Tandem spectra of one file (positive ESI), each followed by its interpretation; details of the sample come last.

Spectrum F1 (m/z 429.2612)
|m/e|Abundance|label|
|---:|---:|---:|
|83.0873|34||
|85.0300|31||
|93.0706|39|C7H9+|
|105.0689|46||
|109.0996|66||
|122.0241|32||
|125.0984|35||
|133.1016|79|C10H13+|
|135.1189|55||
|139.1125|77|C9H15O+|
|144.0975|53||
|145.1017|76|C11H13+|
|147.1171|86|C11H15+|
|149.0959|46|C10H13O+|
|155.1056|38|C7H16NaO2+|
|161.1351|51||
|163.1159|34||
|173.1212|34||
|175.1451|34||
|187.1488|74|C14H19+|
|193.1202|32|C10H18NaO2+|
|205.1596|33|C14H21O+|
|213.1623|32||
|247.1677|55|C14H24NaO2+|
|260.1334|32||
|261.1878|36||
|293.2130|109|C18H29O3+|
|319.2423|31||
|337.2537|56|C24H33O+ (H5NaO4 lost)|
|355.2597|128||
|356.2680|59|C22H37NaO2+•|
|373.2802|39||
|414.2245|40||
|426.2864|181||
|427.2924|63||
|429.2602|1000|C24H38NaO5+ precursor|
Composition C24H38NaO5+; not identified further. This scan alone may not settle the call. Estimated probability 0.94. Observed at 4.4 min.

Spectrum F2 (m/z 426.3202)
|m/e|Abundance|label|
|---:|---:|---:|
|85.0284|91|C4H5O2+|
|99.0797|99||
|107.0873|165||
|111.0818|115|C7H11O+|
|119.0874|148||
|121.1026|102||
|131.0860|105|C10H11+|
|132.0888|112||
|133.1014|207|C10H13+|
|145.1019|174|C11H13+|
|147.1170|279|C11H15+|
|159.1188|213||
|161.1322|146|C12H17+|
|169.0979|91||
|171.1165|142|C13H15+|
|173.1354|122||
|183.1163|122||
|185.1336|195|C14H17+|
|187.1494|88|C14H19+|
|197.1337|125|C15H17+|
|199.1486|171|C15H19+|
|213.1621|155||
|225.1640|289|C17H21+|
|227.1801|1000|C17H23+|
|228.1837|137||
|245.1552|146||
|259.1694|147||
|261.1854|133||
|335.2424|90||
|353.2479|574||
|354.2516|135||
|355.2649|475|C24H35O2+ (H9NO3 lost)|
|356.2711|188||
|371.2606|365||
|373.2748|289|C24H37O3+ (2 H2O + NH3 lost)|
|374.2737|110||
[M+NH4]+ of C24H40O5; probably cholic acid, CC(CCC(=O)O)C1CCC2C3C(O)CC4CC(O)CCC4(C)C3CC(O)C12C or a near isomer. Estimated probability 0.77. Observed at 4.9 min.
Candidates for C24H40O5 [M+NH4]+, with the chance of each: cholic acid, CC(CCC(=O)O)C1CCC2C3C(O)CC4CC(O)CCC4(C)C3CC(O)C12C (26%) | 3alpha,12alpha,15alpha-Trihydroxy-5beta-cholan-24-oic Acid, CC(CCC(=O)O)C1CC(O)C2C3CCC4CC(O)CCC4(C)C3CC(O)C12C (6%) | CC(CCC(=O)O)C1CCC2C3C(O)CC4CC(O)CCC4(C)C3C(O)CC12C (6%) | 1,3,12-Trihydroxycholan-24-oic acid, CC(CCC(=O)O)C1CCC2C3CCC4CC(O)CC(O)C4(C)C3CC(O)C12C (5%) | not listed (57%)

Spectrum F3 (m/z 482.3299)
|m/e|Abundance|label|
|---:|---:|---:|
|75.0274|334|C3H7S+|
|85.0283|190|C4H5O2+|
|92.0531|178|C3H10NS+|
|121.1010|135|C9H13+|
|131.0852|146|C10H11+|
|133.1021|150|C10H13+|
|145.1031|132||
|147.1180|152|C11H15+|
|157.1009|120|C12H13+|
|161.1318|158||
|171.1166|143|C13H15+|
|173.1329|158|C13H17+|
|174.0938|151||
|185.1326|120|C14H17+|
|187.1123|143|C13H15O+|
|199.1484|343|C15H19+|
|209.1330|340|C16H17+|
|211.1487|200|C16H19+|
|213.1651|413|C16H21+|
|223.1467|212||
|225.1620|116||
|227.1438|271|C16H19O+|
|227.1793|242|C17H23+|
|229.1584|153|C16H21O+|
|293.2255|123||
|295.2456|173|C19H35S+|
|319.2437|601|C24H31+|
|320.2490|160||
|337.2529|810|C24H33O+|
|338.2547|281||
|359.1617|238||
|380.2993|135|C23H42NOS+|
|428.2980|1000|C27H42NOS+ (3 H2O lost)|
|429.2983|427||
|430.3006|195||
|480.3324|250||
Tentatively CSCCNC(=O)CCC(C)C1CCC2C3C(O)CC4CC(O)CCC4(C)C3CC(O)C12C (C27H47NO4S, [M+H]+). Estimated probability 0.50. Observed at 4.9 min.
Candidates for C27H47NO4S [M+H]+, with the chance of each: CSCCNC(=O)CCC(C)C1CCC2C3C(O)CC4CC(O)CCC4(C)C3CC(O)C12C (50%) | CSCCNC(=O)CCC(C)C1CCC2C3C(O)C(O)C4CC(O)CCC4(C)C3CCC12C (9%) | not listed (41%)

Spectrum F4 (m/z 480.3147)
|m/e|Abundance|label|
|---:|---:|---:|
|75.0267|282|C3H7S+|
|92.0535|87|C3H10NS+|
|119.0863|84|C9H11+|
|147.1193|88||
|169.1020|87|C13H13+|
|171.1175|100|C13H15+|
|174.0943|122|C8H16NOS+ (piece *C(C)CCC(=O)NCCSC)|
|197.1329|114|C15H17+|
|199.1459|108||
|209.1322|200|C16H17+|
|211.1489|152|C16H19+|
|213.1650|81|C16H21+|
|223.1473|133||
|225.1655|136|C17H21+|
|227.1432|279|C16H19O+|
|235.1456|134||
|261.1662|86||
|267.1744|107||
|270.1872|82|C18H24NO+|
|291.2128|122||
|293.2287|105||
|307.2421|127||
|317.2301|433|C21H33S+|
|318.1897|105|C19H28NOS+|
|318.2293|158||
|335.2371|1000|C24H31O+|
|336.2404|211||
|353.2505|344||
|354.2499|150||
|426.2842|312|C27H40NOS+ (3 H2O lost)|
|427.2878|121||
|444.2966|463|C27H42NO2S+ (2 H2O lost)|
|445.2953|135||
|462.3039|273|C27H44NO3S+ (H2O lost)|
|463.3090|123||
|480.3176|123||
Likely CSCCNC(=O)CCC(C)C1CCC2C3C(=O)CC4CC(O)CCC4(C)C3CC(O)C12C (C27H45NO4S, [M+H]+). Estimated probability 0.73. Observed at 5.3 min.
Candidates for C27H45NO4S [M+H]+, with the chance of each: CSCCNC(=O)CCC(C)C1CCC2C3C(=O)CC4CC(O)CCC4(C)C3CC(O)C12C (73%) | not listed (27%)

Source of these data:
Organism: Acinonyx jubatus
Acquired on: maXis
Preparation in this study: Dried feces extracted with methanol-water (1:1); sulfadimethoxine internal standard; C18 reverse-phase UHPLC with Bruker maXis Impact HD, positive ESI, data-dependent MS/MS.
Material: feces
Health: healthy
Method: C18 positive ESI maXis
Treatment: original diet (Special Beef)
Title: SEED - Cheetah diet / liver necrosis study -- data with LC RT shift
